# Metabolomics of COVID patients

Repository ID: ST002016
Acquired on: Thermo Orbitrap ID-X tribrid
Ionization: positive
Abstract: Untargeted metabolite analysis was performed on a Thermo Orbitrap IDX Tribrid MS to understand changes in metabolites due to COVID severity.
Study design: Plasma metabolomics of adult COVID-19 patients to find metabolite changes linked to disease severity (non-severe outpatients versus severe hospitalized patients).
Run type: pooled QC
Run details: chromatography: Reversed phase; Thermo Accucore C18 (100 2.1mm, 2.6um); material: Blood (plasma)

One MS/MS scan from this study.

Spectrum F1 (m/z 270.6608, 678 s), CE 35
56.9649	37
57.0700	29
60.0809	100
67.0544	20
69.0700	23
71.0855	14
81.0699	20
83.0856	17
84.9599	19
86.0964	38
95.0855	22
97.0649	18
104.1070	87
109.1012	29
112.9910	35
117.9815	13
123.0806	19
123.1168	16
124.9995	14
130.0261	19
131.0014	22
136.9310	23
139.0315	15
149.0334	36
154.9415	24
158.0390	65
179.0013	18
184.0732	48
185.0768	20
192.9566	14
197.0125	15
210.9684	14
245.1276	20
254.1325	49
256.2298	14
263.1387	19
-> Small ions: 69.0700 C5H9+, 67.0544 C5H7+, 60.0809 C3H10N+, 57.0700 C4H9+. Formula: undetermined. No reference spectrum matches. The spectrum may be mixed.
